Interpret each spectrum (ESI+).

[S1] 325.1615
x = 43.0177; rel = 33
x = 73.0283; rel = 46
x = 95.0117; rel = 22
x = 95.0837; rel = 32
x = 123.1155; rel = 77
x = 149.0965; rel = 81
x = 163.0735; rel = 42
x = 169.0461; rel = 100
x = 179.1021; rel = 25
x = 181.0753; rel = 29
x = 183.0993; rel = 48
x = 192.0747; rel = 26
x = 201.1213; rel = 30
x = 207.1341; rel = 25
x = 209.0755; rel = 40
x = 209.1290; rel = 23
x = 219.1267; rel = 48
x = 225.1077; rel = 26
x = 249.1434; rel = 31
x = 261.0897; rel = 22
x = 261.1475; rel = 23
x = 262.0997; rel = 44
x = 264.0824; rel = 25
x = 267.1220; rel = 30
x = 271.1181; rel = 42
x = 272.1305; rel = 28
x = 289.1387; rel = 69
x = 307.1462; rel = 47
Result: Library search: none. No formula scored well. Neutral losses: 2 H2O to 289.1387, C6H10O4 to 179.1021. Fragments with one fitting formula: 149.0965 C10H13O+, 73.0283 C3H5O2+, 43.0177 C2H3O+.

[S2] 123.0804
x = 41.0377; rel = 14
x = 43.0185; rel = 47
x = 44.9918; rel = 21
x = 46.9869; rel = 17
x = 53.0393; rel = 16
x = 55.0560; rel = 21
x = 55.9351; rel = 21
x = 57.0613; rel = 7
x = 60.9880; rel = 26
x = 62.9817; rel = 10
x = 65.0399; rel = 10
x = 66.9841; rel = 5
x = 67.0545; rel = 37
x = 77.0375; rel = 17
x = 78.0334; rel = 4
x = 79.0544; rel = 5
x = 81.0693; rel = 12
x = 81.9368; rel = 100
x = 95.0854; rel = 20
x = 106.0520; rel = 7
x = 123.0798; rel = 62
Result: Best ion formula, uncertain: C8H11O+. The call may need more than this one scan.

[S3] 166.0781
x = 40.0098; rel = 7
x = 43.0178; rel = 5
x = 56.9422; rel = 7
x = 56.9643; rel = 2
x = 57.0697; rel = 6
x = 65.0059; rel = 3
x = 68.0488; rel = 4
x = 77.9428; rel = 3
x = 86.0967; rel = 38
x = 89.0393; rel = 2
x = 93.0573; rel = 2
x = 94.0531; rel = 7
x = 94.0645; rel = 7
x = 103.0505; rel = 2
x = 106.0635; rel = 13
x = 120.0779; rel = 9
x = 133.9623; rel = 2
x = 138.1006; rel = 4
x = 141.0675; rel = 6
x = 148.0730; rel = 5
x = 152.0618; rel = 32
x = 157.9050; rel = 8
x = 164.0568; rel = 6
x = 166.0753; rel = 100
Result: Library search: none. No formula scored well. Fragments with one fitting formula: 86.0967 C5H12N+. Commonly read as 86.0967 (leucine or isoleucine immonium), though other structures fit.

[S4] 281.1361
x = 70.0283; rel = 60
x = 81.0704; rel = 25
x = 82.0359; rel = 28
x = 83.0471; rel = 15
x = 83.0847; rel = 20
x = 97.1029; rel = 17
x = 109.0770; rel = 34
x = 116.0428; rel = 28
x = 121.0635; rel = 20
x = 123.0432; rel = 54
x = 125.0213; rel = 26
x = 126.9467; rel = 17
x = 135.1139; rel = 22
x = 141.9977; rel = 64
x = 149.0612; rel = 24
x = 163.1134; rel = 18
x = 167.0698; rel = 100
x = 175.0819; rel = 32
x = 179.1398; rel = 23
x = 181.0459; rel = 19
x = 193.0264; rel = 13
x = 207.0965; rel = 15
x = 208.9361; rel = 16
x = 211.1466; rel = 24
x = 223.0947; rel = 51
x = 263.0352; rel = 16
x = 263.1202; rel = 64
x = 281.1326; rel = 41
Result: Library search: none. No formula scored well. Fragments with one fitting formula: 109.0770 C6H9N2+, 83.0847 C6H11+, 81.0704 C6H9+, 70.0283 C3H4NO+.

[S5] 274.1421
x = 41.0406; rel = 12
x = 51.9400; rel = 12
x = 55.0536; rel = 6; ion = C4H7+
x = 84.9360; rel = 7
x = 86.0946; rel = 10
x = 86.9484; rel = 6
x = 96.9363; rel = 5
x = 103.0229; rel = 8
x = 115.0549; rel = 10; ion = C9H7+
x = 119.0483; rel = 6; ion = C8H7O+
x = 120.0440; rel = 6; ion = C7H6NO+
x = 123.0440; rel = 15; ion = C7H7O2+
x = 123.1143; rel = 4
x = 124.0742; rel = 6; ion = C7H10NO+
x = 140.0654; rel = 7
x = 143.0480; rel = 8; ion = C10H7O+
x = 152.1046; rel = 12
x = 156.8880; rel = 14
x = 158.1059; rel = 8
x = 161.0589; rel = 6; ion = C10H9O2+
x = 165.8712; rel = 21
x = 171.0434; rel = 32; ion = C11H7O2+
x = 189.0535; rel = 100; ion = C11H9O3+ (loss of C5H11N)
x = 190.0553; rel = 13
x = 217.0601; rel = 10
x = 233.0888; rel = 5
x = 239.0830; rel = 5
x = 274.1423; rel = 31; ion = precursor
Result: Best ion formula, uncertain: C16H20NO3+. Confidence 0.88.

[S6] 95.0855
x = 40.0173; rel = 13
x = 41.0392; rel = 48; ion = C3H5+ (loss of C4H6)
x = 44.9920; rel = 45
x = 46.9879; rel = 80
x = 55.0553; rel = 100; ion = C4H7+ (loss of C3H4)
x = 60.9869; rel = 4
x = 62.9830; rel = 24
x = 65.0389; rel = 18; ion = C5H5+ (loss of C2H6)
x = 67.0546; rel = 63; ion = C5H7+ (loss of C2H4)
x = 77.0385; rel = 36
x = 78.0347; rel = 28
x = 78.0526; rel = 8
x = 95.0836; rel = 20
Result: Best ion formula, uncertain: C7H11+. The call may need more than this one scan. Confidence 0.65.

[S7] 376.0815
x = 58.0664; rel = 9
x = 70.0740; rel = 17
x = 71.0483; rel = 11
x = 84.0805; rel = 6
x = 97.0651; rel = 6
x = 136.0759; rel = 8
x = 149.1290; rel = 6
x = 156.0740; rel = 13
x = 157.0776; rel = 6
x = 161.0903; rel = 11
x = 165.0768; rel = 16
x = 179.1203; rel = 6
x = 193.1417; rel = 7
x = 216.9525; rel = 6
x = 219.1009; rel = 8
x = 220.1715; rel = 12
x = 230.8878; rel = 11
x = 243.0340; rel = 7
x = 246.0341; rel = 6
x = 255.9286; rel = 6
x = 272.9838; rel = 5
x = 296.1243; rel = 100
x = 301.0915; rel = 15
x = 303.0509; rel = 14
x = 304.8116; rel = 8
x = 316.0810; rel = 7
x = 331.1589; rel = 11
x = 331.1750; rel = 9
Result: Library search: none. No formula scored well. Neutral losses: SO3 to 296.1243. Fragments with one fitting formula: 84.0805 C5H10N+.

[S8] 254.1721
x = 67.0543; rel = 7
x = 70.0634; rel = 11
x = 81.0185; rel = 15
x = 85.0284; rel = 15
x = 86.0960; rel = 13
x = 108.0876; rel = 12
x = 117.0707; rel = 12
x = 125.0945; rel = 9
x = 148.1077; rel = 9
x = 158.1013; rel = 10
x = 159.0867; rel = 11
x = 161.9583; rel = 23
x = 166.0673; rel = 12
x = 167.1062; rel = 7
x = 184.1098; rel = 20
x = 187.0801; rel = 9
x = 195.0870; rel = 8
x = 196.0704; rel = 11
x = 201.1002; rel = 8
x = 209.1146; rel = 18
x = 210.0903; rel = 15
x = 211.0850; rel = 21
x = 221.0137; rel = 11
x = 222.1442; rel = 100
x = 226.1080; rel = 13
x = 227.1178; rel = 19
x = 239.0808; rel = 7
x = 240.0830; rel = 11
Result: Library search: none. No formula scored well. Neutral losses: C2H7N to 209.1146. Fragments with one fitting formula: 86.0960 C5H12N+.

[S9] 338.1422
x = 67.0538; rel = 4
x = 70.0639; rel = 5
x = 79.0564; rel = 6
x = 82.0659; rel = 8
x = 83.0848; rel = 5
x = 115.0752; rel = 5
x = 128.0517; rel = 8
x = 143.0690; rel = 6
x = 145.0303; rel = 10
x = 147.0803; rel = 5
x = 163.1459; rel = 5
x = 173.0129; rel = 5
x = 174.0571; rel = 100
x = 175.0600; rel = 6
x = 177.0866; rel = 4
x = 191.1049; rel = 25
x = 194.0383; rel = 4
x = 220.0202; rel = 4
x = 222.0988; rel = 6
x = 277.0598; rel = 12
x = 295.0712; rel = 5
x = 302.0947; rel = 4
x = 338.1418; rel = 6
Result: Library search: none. No formula scored well. Fragments with one fitting formula: 82.0659 C5H8N+, 70.0639 C4H8N+.

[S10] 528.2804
x = 70.0645; rel = 9
x = 86.0946; rel = 36
x = 106.0856; rel = 9
x = 107.0482; rel = 12; ion = C7H7O+
x = 129.1018; rel = 8
x = 133.0996; rel = 8; ion = C10H13+
x = 136.0752; rel = 8
x = 161.1292; rel = 10
x = 207.1113; rel = 6
x = 228.0990; rel = 6
x = 239.1123; rel = 13; ion = C9H19O7+
x = 243.1378; rel = 8; ion = C16H19O2+
x = 253.1940; rel = 27; ion = C19H25+
x = 264.0568; rel = 8
x = 271.1089; rel = 11
x = 271.2048; rel = 47; ion = C19H27O+
x = 299.2003; rel = 100; ion = C20H27O2+
x = 300.2039; rel = 6
x = 302.0355; rel = 9
x = 317.2122; rel = 40; ion = C20H29O3+
x = 318.2174; rel = 14
x = 335.0322; rel = 7
x = 372.1181; rel = 10
x = 382.0566; rel = 9
x = 383.7874; rel = 10
x = 385.1927; rel = 8
x = 485.2917; rel = 11
x = 489.5986; rel = 11
Result: Best ion formula, uncertain: C26H42NO10+. Confidence 0.57.

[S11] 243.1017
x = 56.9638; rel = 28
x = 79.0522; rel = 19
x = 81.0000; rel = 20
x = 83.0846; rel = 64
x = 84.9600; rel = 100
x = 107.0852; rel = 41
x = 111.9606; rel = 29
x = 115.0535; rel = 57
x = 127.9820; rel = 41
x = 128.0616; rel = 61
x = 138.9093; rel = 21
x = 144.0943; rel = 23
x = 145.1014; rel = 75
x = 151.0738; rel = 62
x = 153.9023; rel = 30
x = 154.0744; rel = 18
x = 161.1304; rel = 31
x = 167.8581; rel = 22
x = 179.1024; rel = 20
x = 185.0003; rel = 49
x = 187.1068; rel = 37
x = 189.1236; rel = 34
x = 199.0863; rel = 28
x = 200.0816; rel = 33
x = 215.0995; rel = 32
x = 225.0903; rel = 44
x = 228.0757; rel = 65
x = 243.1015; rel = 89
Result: Best ion formula, uncertain: C15H15O3+. Much of the strong signal is not assigned to this ion.

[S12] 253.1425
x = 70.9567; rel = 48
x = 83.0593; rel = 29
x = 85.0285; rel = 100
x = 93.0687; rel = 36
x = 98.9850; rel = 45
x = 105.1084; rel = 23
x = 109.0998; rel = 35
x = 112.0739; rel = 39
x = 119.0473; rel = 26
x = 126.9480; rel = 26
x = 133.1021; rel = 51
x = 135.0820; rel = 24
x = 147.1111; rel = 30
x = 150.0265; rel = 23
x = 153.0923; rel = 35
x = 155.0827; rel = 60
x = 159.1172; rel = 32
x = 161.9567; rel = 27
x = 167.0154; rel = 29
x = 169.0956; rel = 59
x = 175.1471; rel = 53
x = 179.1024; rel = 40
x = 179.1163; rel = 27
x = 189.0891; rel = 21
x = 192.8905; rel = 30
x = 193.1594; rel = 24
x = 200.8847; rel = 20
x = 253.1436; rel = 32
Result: Best ion formula, uncertain: C14H21O4+. Much of the strong signal is not assigned to this ion.

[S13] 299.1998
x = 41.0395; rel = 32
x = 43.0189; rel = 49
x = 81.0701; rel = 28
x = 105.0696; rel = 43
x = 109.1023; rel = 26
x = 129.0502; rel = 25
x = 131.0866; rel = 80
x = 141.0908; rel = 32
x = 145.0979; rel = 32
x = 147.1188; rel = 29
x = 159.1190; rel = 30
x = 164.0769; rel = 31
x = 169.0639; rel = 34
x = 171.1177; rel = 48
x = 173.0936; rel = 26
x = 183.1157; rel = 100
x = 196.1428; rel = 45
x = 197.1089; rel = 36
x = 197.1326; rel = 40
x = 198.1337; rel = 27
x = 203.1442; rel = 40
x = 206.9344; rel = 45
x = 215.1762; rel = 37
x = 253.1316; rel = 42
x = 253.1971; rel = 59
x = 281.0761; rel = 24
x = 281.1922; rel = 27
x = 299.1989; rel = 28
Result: Ion formula C20H27O2+; adduct and structure open.

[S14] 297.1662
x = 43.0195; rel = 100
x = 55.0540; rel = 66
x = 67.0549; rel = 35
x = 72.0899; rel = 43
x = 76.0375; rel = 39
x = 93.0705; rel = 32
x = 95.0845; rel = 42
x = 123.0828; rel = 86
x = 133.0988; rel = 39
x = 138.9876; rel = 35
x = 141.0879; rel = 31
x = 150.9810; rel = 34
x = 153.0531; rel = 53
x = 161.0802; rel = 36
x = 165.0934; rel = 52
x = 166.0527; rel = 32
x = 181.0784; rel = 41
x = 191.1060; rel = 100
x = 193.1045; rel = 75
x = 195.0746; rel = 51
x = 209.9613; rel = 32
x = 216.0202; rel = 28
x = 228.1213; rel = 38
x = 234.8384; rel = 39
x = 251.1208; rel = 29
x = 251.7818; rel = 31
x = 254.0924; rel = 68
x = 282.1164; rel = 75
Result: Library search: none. No formula scored well. Fragments with one fitting formula: 93.0705 C7H9+, 67.0549 C5H7+, 55.0540 C4H7+.

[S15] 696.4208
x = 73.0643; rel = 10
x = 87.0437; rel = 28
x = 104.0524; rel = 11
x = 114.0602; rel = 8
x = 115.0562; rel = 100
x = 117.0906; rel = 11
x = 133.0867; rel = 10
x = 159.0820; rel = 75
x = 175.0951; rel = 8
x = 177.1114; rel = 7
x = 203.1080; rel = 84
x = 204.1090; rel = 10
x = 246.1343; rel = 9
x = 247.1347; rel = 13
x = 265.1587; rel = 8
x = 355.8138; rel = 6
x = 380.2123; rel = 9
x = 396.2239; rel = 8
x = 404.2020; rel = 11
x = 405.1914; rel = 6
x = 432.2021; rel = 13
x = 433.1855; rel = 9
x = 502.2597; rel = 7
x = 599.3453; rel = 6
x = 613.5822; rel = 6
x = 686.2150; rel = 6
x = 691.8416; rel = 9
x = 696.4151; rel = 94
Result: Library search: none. No formula scored well. Fragments with one fitting formula: 87.0437 C4H7O2+.

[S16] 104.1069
x = 43.9845; rel = 12
x = 44.0513; rel = 14
x = 45.0341; rel = 61; ion = C2H5O+ (loss of C3H9N)
x = 45.0572; rel = 10
x = 55.9345; rel = 49
x = 58.0647; rel = 24; ion = C3H8N+ dimethyliminium
x = 60.0008; rel = 17
x = 60.0811; rel = 100; ion = C3H10N+ protonated trimethylamine
x = 60.9871; rel = 4
x = 62.9826; rel = 51
x = 71.9279; rel = 4
x = 71.9539; rel = 15
x = 104.1085; rel = 27
Result: Likely Choline, C[N+](C)(C)CCO (C5H14NO, [M]+). Likely class: Organonitrogen compounds. Confidence 0.85.
Candidates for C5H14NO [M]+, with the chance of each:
Choline, C[N+](C)(C)CCO, p=85%
other, p=15%

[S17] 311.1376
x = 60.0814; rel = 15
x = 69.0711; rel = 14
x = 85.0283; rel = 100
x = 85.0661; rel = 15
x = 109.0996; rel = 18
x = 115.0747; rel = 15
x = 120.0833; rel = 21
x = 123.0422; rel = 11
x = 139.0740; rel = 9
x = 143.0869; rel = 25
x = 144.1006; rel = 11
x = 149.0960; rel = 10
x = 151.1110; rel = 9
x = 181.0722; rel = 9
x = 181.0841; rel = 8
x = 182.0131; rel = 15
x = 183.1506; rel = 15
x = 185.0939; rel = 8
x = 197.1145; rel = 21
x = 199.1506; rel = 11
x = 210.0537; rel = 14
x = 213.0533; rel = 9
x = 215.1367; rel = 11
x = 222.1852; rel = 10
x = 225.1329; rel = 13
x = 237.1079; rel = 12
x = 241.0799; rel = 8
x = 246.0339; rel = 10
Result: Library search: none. No formula scored well. Fragments with one fitting formula: 85.0283 C4H5O2+, 60.0814 C3H10N+. Commonly read as 85.0283 (the acylcarnitine marker), though other structures fit.

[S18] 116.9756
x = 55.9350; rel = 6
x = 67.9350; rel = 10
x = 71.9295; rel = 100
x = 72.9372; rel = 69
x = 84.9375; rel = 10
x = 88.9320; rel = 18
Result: Reads as inorganic or metal-containing ion. Confidence 0.80.

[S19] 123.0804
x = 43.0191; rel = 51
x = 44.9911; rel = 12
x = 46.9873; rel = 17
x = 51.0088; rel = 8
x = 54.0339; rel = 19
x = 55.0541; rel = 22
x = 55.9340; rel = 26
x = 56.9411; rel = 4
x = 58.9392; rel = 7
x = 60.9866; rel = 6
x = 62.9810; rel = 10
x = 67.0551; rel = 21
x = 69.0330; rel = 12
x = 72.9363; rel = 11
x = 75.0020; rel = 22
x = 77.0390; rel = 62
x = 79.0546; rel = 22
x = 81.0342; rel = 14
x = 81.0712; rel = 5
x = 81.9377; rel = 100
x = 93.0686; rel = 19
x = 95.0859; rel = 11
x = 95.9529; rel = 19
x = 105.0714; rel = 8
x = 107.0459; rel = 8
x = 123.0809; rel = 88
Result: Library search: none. No formula scored well. Neutral losses: CO to 95.0859, C3H6 to 81.0342, C2H6O to 77.0390. Fragments with one fitting formula: 95.0859 C7H11+, 81.0342 C5H5O+, 79.0546 C6H7+, 77.0390 C6H5+, 67.0551 C5H7+, 55.0541 C4H7+, 54.0339 C3H4N+.

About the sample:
Organism or sample type: Homo sapiens
Acquired on: 6545 Q-TOF LC/MS
Dataset: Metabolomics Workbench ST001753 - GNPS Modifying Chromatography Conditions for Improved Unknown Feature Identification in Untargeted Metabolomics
